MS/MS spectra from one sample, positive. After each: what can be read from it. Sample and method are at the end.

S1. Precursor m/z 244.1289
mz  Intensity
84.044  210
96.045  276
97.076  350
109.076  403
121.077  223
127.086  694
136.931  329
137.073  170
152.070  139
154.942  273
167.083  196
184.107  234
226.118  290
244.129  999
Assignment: Neutral losses: H2O to 226.118, C2H4O2 to 184.107. Fragments with one fitting formula: 121.077 C7H9N2+, 109.076 C6H9N2+, 97.076 C5H9N2+, 96.045 C5H6NO+, 84.044 C4H6NO+. Often a marker: 84.044 (glutamate or glutamine fragment); isomers are possible. Eluted at 16 s.

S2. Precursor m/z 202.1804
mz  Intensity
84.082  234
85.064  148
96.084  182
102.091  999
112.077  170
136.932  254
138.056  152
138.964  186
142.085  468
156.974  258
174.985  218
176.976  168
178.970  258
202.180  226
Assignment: Tentative composition C11H24NO2+. Some main peaks are unassigned, so the spectrum may be mixed. Eluted at 17 s.

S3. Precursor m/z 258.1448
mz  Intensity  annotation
96.046  59
98.060  262  C5H8NO+
111.090  98
122.070  90
123.085  57
127.087  147  C6H11N2O+
138.055  84  C7H8NO2+
141.103  448  C7H13N2O+
142.105  70
153.063  70
198.124  172  C9H16N3O2+
200.128  62  C10H18NO3+
256.131  60
258.145  999  precursor
Assignment: Tentative composition C11H20N3O4+. Confidence 0.60. Eluted at 20 s.
Candidates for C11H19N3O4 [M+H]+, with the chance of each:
  Ala-Pro-Ala, CC(N)C(=O)N1CCCC1C(=O)NC(C)C(=O)O, p=10%
  not listed, p=90%

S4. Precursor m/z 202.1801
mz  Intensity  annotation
82.067  77
84.044  47  C4H6NO+
84.082  172  C5H10N+ tetrahydropyridinium (piperidine type)
85.065  185  C5H9O+
95.087  49
97.075  43
100.075  46  C5H10NO+
102.091  999  C5H12NO+
123.117  60  C9H15+
128.073  56
142.122  87  C8H16NO+
144.103  58
176.982  69
202.180  252  precursor
Assignment: [M+H]+ of C11H23NO2, probably 4-Hydroxy-1-(2-hydroxyethyl)-2,2,6,6-tetramethylpiperidine, CC1(C)CC(O)CC(C)(C)N1CCO. Likely class: Piperidines. Confidence 0.75. Eluted at 22 s.
Candidates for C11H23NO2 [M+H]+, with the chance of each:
  4-Hydroxy-1-(2-hydroxyethyl)-2,2,6,6-tetramethylpiperidine, CC1(C)CC(O)CC(C)(C)N1CCO, p=75%
  1-hydroxy-2,2,6-trimethyl-6-propylpiperidin-4-ol, CCCC1(C)CC(O)CC(C)(C)N1O, p=3%
  not listed, p=22%

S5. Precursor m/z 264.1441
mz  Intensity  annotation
87.032  102
126.054  51
128.109  128
131.057  260
135.030  53  C4H7O5+
136.063  82
144.067  107
150.055  282  C8H8NO2+
152.058  114
166.072  213  C5H12NO5+
182.117  185
200.128  999  C10H18NO3+
201.131  96
228.122  178
Assignment: Ion C11H22NO6+, likely [M+H]+ of C11H21NO6; structure open. Likely class: Carboxylic acids and derivatives. A better scan would help confirm this. Confidence 0.92. Eluted at 25 s.
Candidates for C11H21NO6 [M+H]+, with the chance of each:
  CC(C)CC(NCC(=O)C(O)C(O)CO)C(=O)O, p=17%
  CC(C)CC(NCC1(O)OCC(O)C1O)C(=O)O (in silico), p=15%
  not listed, p=68%

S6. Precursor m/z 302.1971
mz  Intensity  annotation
81.070  185  C6H9+
84.081  94  C5H10N+
85.065  31
95.086  60  C7H11+
102.092  999  C5H12NO+
103.096  98
123.016  32
123.117  342  C9H15+
124.118  30
128.107  165  C7H14NO+
202.088  30
208.097  54
302.198  179  precursor
Assignment: [M+H]+ of C15H27NO5; best candidate, uncertain: CC1(C)CC(OC(=O)CCC(=O)O)CC(C)(C)N1CCO. Confidence 0.65. Eluted at 56 s.
Candidates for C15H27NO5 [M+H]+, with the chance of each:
  CC1(C)CC(OC(=O)CCC(=O)O)CC(C)(C)N1CCO, p=65%
  CC1(C)CC(O)CC(C)(C)N1CCOC(=O)CCC(=O)O, p=5%
  CCON1C(C)(C)CC(OC(=O)CCC(=O)O)CC1(C)C, p=4%
  CC(O)N1C(C)(C)CC(OC(=O)CCC(=O)O)CC1(C)C, p=3%
  not listed, p=23%

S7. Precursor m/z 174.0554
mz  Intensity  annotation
90.904  24
108.995  21
128.050  999  C9H6N+
129.052  126
131.001  39
134.942  25
138.952  56
146.061  381  C9H8NO+
147.064  55
Assignment: [M+H]+ of C10H7NO2; best candidate, uncertain: 2-quinolinecarboxylic acid, O=C(O)c1ccc2ccccc2n1. Confidence 0.64. Eluted at 86 s.
Candidates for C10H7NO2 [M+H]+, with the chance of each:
  2-quinolinecarboxylic acid, O=C(O)c1ccc2ccccc2n1, p=64%
  not listed, p=36%

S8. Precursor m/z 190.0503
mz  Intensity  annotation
89.039  184  C7H5+
116.049  269  C8H6N+
117.052  49
122.021  50
144.044  436  C9H6NO+
145.051  42
162.055  999  C9H8NO2+
163.059  97
Assignment: Tentatively Kynurenic acid, O=C(O)c1cc(=O)c2ccccc2[nH]1 or a related isomer (C10H7NO3, [M+H]+). Likely class: Quinolines and derivatives. Confidence 0.53. Eluted at 97 s.
Candidates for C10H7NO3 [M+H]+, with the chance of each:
  Kynurenic acid, O=C(O)c1cc(=O)c2ccccc2[nH]1, p=46%
  8-hydroxy-2-quinolinecarboxylic acid, O=C(O)c1ccc2cccc(O)c2n1, p=5%
  not listed, p=49%

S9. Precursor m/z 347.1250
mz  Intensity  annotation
213.066  91  C12H9N2O2+
227.080  107  C10H13NO5+•
255.077  220  C14H11N2O3+
255.114  185  C15H15N2O2+
265.094  91
269.091  312  C12H15NO6+•
273.087  104  C14H13N2O4+
283.108  425  C16H15N2O3+
293.093  201  C17H13N2O3+
311.104  980  C17H15N2O4+
312.104  231
329.113  999  C17H17N2O5+
330.116  225
347.126  280  precursor
Assignment: Ion C17H19N2O6+, likely [M+H]+ of C17H18N2O6; structure open. Confidence 0.86. Eluted at 207 s.
Candidates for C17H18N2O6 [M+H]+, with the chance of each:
  O=Cc1cc(CCC(=O)O)c(Cc2[nH]c(C=O)cc2CCC(=O)O)[nH]1, p=20%
  not listed, p=80%

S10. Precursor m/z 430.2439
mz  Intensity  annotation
84.082  32
99.045  65  C5H7O2+
102.092  55  C5H12NO+
115.039  156  C5H7O3+ from *C(=O)CCC(=O)OC
123.116  175  C9H15+
159.065  388  C7H11O4+ from *CCOC(=O)CCC(=O)OC
160.069  46
176.091  29
216.124  999  C10H18NO4+
217.125  167
242.140  66  C12H20NO4+
298.200  21
428.232  18
430.244  127  precursor
Assignment: [M+H]+ of C21H35NO8, probably COC(=O)CCC(=O)OCCN1C(C)(C)CC(OC(=O)CCC(=O)OC)CC1(C)C. Likely class: Carboxylic acids and derivatives. Confidence 0.78. Eluted at 209 s.
Candidates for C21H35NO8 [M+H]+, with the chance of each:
  COC(=O)CCC(=O)OCCN1C(C)(C)CC(OC(=O)CCC(=O)OC)CC1(C)C, p=78%
  not listed, p=22%

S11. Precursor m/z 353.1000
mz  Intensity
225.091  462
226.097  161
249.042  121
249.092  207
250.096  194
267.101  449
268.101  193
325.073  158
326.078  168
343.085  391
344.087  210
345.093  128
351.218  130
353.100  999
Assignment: Tentative composition C18H18NaO6+. A better scan would help confirm this. Eluted at 224 s.

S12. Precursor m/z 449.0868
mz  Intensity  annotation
136.063  64
140.069  62
166.072  45
231.100  44
232.098  44
241.077  46
344.168  46
385.060  158
386.071  66
403.082  999  C23H15O7+
404.084  302
405.090  91
405.231  47
447.266  67
Assignment: Tentative composition C24H17O9+. A better scan would help confirm this. Confidence 0.77. Eluted at 234 s.

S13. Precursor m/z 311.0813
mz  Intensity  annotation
92.050  165  C6H6N+ from *c1ccc(N)cc1
108.045  441  C6H6NO+
127.050  41  C5H7N2O2+
141.053  42
154.061  103  C6H8N3O2+ from *Nc1cc(OC)nc(OC)n1
155.069  74
156.011  342  C6H6NO2S+ from *S(=O)(=O)c1ccc(N)cc1
156.077  999  C6H10N3O2+ from *Nc1cc(OC)nc(OC)n1
157.079  57
173.059  74
218.023  76  C6H8N3O4S+ from *S(=O)(=O)Nc1cc(OC)nc(OC)n1
230.080  43
245.104  97  C12H13N4O2+
311.080  127  precursor
Assignment: [M+H]+ of C12H14N4O4S, probably Sulfadimethoxine, COc1cc(NS(=O)(=O)c2ccc(N)cc2)nc(OC)n1. Likely class: Benzene and substituted derivatives. Confidence 0.79. Eluted at 237 s.
Candidates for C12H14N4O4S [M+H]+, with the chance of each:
  Sulfadimethoxine, COc1cc(NS(=O)(=O)c2ccc(N)cc2)nc(OC)n1, p=79%
  sulphamoprine, COc1cc(OC)nc(NS(=O)(=O)c2ccc(N)cc2)n1, p=9%
  Sulfadoxine, COc1ncnc(NS(=O)(=O)c2ccc(N)cc2)c1OC, p=5%
  not listed, p=7%

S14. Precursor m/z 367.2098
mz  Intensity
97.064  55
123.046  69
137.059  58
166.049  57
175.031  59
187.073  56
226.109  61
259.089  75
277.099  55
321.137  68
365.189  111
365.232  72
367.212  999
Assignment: Tentative composition C18H32NaO6+. A better scan would help confirm this. Eluted at 239 s.

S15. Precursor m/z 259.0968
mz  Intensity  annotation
91.053  87  C7H7+
95.051  45
103.054  58  C8H7+
105.070  43  C8H9+
119.049  93  C8H7O+
121.066  145
123.044  999
124.047  67
131.003  56
149.060  265  C9H9O2+
153.073  44
199.077  50
213.093  58
241.078  72
Assignment: Tentative composition C15H15O4+. May be an in-source fragment. Confidence 0.56. Eluted at 240 s.

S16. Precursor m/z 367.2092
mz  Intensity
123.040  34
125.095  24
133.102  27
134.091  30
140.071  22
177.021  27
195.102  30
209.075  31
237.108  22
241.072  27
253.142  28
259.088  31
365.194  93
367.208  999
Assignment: Tentative composition C18H32NaO6+. A better scan would help confirm this. Eluted at 243 s.

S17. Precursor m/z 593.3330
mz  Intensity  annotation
109.102  54  C8H13+
166.085  109
180.102  74  C10H14NO2+
253.169  60
343.159  84
344.170  213  C14H24N4O6+•
345.180  654  C19H25N2O4+
346.182  101
468.251  851  C26H34N3O5+
469.252  231
470.266  564  C26H36N3O5+
471.270  97
591.315  89
593.334  999  precursor
Assignment: [M+H]+ of C33H44N4O6; best candidate, uncertain: Urobilinogen, CCC1=C(C)C(Cc2[nH]c(Cc3[nH]c(CC4NC(=O)C(C)=C4CC)c(C)c3CCC(=O)O)c(CCC(=O)O)c2C)NC1=O. Likely class: Tetrapyrroles and derivatives. Confidence 0.57. Eluted at 247 s.
Candidates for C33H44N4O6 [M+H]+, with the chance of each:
  Urobilinogen, CCC1=C(C)C(Cc2[nH]c(Cc3[nH]c(CC4NC(=O)C(C)=C4CC)c(C)c3CCC(=O)O)c(CCC(=O)O)c2C)NC1=O, p=57%
  CCC=C(C)C(Cc1[nH]c(C=C2N=C(CC3NC(=O)C(C)=C3CC)C(C)=C2CCC(=O)O)c(CCC(=O)O)c1C)NC=O, p=4%
  CCC1=C(C)C(Cc2[nH]c(Cc3[nH]c(CC4NC(=O)C(CC)=C4C)c(C)c3CCC(=O)O)c(CCC(=O)O)c2C)NC1=O, p=4%
  not listed, p=35%

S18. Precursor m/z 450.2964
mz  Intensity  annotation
95.062  54
95.087  42
110.072  424  C5H8N3+
112.087  54  C5H10N3+
136.062  114
156.076  306
175.077  152  C11H11O2+
225.089  172  C13H11N3O+•
269.116  58
297.113  190
404.293  364  C23H38N3O3+
405.288  99
406.292  45
450.296  999  precursor
Assignment: Tentative composition C24H40N3O5+. A better scan would help confirm this. Confidence 0.87. Eluted at 253 s.

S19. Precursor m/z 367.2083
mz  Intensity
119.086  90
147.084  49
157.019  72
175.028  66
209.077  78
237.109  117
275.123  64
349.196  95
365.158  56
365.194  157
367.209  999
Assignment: Tentative composition C18H32NaO6+. A better scan would help confirm this. Eluted at 254 s.

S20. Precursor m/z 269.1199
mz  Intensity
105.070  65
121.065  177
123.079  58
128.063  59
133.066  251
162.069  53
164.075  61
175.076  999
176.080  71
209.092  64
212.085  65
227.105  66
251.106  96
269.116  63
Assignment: Fragments with one fitting formula: 121.065 C8H9O+, 105.070 C8H9+. Formula candidates: C14H21O3S+ 0.11. Eluted at 260 s.

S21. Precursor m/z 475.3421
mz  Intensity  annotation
95.085  180  C7H11+
121.102  195  C9H13+
145.104  182
147.118  177  C11H15+
159.116  199
161.134  203
173.135  302
175.148  233  C13H19+
177.164  999  C13H21+
185.133  137  C14H17+
187.149  212  C14H19+
189.164  237  C14H21+
439.321  136  C29H43O3+
473.327  196
Assignment: Ion C29H47O5+, likely [M+H]+ of C29H46O5; structure open. Confidence 0.89. Eluted at 301 s.

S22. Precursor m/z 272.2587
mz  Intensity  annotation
86.062  47
97.065  43  C6H9O+
100.076  88  C5H10NO+
106.087  57  C4H12NO2+
121.099  53
123.078  48
131.002  49
151.024  45
212.238  51  C14H30N+
254.248  999  C16H32NO+
255.252  173
256.262  58
272.258  155  precursor
Assignment: Ion C16H34NO2+, likely [M+H]+ of C16H33NO2; structure open. Confidence 0.79. Eluted at 320 s.
Candidates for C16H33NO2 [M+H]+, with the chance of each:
  CCCCCCCCCCCCN1CCOC(O)C1 (in silico), p=11%
  not listed, p=89%

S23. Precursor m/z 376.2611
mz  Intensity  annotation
125.070  19
208.147  45  C13H20O2+•
209.128  148
210.113  21  C11H16NO3+
218.130  49  C12H16N3O+
219.118  26
275.175  93  C16H23N2O2+ from *c1cc(NC(=O)C(C)(C)C)cc(NC(=O)C(C)(C)C)c1
292.204  236  C18H28O3+•
293.188  175  C19H23N3+•
294.189  20
302.187  272  C17H24N3O2+
303.192  57
358.251  24  C21H32N3O2+
376.260  999  precursor
Assignment: [M+H]+ of C21H33N3O3, probably CC(C)(C)C(=O)Nc1cc(NC(=O)C(C)(C)C)cc(NC(=O)C(C)(C)C)c1. Likely class: Benzene and substituted derivatives. Confidence 0.71. Eluted at 327 s.
Candidates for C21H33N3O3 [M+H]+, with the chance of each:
  CC(C)(C)C(=O)Nc1cc(NC(=O)C(C)(C)C)cc(NC(=O)C(C)(C)C)c1, p=71%
  not listed, p=29%

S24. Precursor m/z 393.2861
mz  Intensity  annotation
133.100  45
209.129  46  C11H17N2O2+
243.047  44
292.195  120
293.187  87  C16H25N2O3+
302.191  140
303.193  43
335.181  41
376.260  999  C21H34N3O3+
377.263  243
391.246  77
Assignment: [M+NH4]+ of C21H33N3O3; best candidate, uncertain: CC(C)(C)C(=O)Nc1cc(NC(=O)C(C)(C)C)cc(NC(=O)C(C)(C)C)c1. Likely class: Benzene and substituted derivatives. Confidence 0.66. Eluted at 331 s.
Candidates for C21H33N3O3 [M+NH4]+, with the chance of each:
  CC(C)(C)C(=O)Nc1cc(NC(=O)C(C)(C)C)cc(NC(=O)C(C)(C)C)c1, p=66%
  N-[3,5-bis(2-methylbutanoylamino)phenyl]-2-methylbutanamide, CCC(C)C(=O)Nc1cc(NC(=O)C(C)CC)cc(NC(=O)C(C)CC)c1, p=5%
  not listed, p=29%

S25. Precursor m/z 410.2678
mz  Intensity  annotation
84.082  42
122.036  35
123.041  64
179.104  47
181.085  51
235.131  56
237.117  43
238.253  999  C16H32N+
239.256  164
256.262  200
257.270  64
336.233  50
392.254  76
410.272  73  precursor
Assignment: Ion C19H41NO6P+, likely [M+H]+ of C19H40NO6P; structure open. A better scan would help confirm this. Confidence 0.74. Eluted at 357 s.

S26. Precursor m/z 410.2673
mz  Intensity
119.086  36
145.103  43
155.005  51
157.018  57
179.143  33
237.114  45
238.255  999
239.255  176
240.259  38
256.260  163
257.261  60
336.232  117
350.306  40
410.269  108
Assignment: Tentative composition C19H41NO6P+. A better scan would help confirm this. Eluted at 358 s.

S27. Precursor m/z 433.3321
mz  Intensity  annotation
133.102  102  C10H13+
135.117  100  C10H15+
139.005  98
147.118  122  C11H15+
159.116  233  C12H15+
213.166  143
215.179  92  C16H23+
241.197  121
255.212  243  C19H27+
303.231  94  C20H31O2+
331.216  125
397.311  999  C27H41O2+
398.314  263
415.318  180
Assignment: Composition C27H45O4+; not identified further. Likely class: Steroids and steroid derivatives. A better scan would help confirm this. Confidence 0.98. Eluted at 389 s.
Candidates, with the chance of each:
  3beta,4beta-dihydroxycholest-5-en-26-oate, CC(CCCC(C)C1CCC2C3CC=C4C(O)C(O)CCC4(C)C3CCC12C)C(=O)O as [M+H]+, p=4%
  trihydroxycholestanoic acid, CC(CCCC(C)C1CCC2C3C(O)CC4CC(O)CCC4(C)C3CC(O)C12C)C(=O)O as [M+H-H2O]+, p=4%
  CC(CCCC(C)C1CC(O)C2C3C(O)CC4CC(O)CCC4(C)C3CCC12C)C(=O)O as [M+H-H2O]+, p=3%
  CC(CCCC(C)C1C(O)CC2C3C(O)CC4CC(O)CCC4(C)C3CCC21C)C(=O)O as [M+H-H2O]+, p=3%
  not listed, p=86%

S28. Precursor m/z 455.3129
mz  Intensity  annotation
97.065  62  C6H9O+
109.102  122  C8H13+
121.105  67
123.043  179
123.080  59  C8H11O+
137.059  85
161.132  74  C12H17+
181.083  88  C8H14NaO3+
187.151  60
207.102  56  C12H15O3+
237.110  83
267.119  64
295.153  64
455.315  999  precursor
Assignment: Tentative composition C27H44NaO4+. Confidence 0.66. Eluted at 414 s.
Candidates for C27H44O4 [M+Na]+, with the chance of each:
  Calcitetrol, C=C1C(=CC=C2CCCC3(C)C2CCC3C(C)CCC(O)C(C)(C)O)CC(O)CC1O, p=21%
  1alpha,23S,25-trihydroxycholecalciferol, C=C1C(=CC=C2CCCC3(C)C2CCC3C(C)CC(O)CC(C)(C)O)CC(O)CC1O, p=5%
  C=C1C(O)CC(=CC=C2CCCC3(C)C2CCC3C(C)OCC(C)C(C)(C)O)CC1O, p=3%
  not listed, p=71%

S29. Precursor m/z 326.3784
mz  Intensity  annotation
95.091  18
123.044  22
123.080  41
139.076  20
171.040  20
183.061  23
186.222  183  C12H28N+
209.079  21
323.150  22
326.378  999  precursor
Assignment: Tentatively Didecyl-dimethylammonium, CCCCCCCCCC[N+](C)(C)CCCCCCCCCC or a related isomer (C22H48N, [M]+). Likely class: Organonitrogen compounds. Confidence 0.56. Eluted at 439 s.
Candidates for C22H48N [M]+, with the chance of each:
  Didecyl-dimethylammonium, CCCCCCCCCC[N+](C)(C)CCCCCCCCCC, p=56%
  not listed, p=44%

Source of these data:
Organism or sample type: Ceratotherium simum simum
Instrument: maXis
Preparation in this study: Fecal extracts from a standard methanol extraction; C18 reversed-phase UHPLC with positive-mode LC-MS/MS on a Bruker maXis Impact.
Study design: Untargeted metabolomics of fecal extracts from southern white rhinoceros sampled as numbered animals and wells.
Run details: extract: methanol; method: C18 RP-UHPLC, positive mode, Bruker maXis Impact; material: feces
Dataset: SD Zoo - TheWilds - Maxis
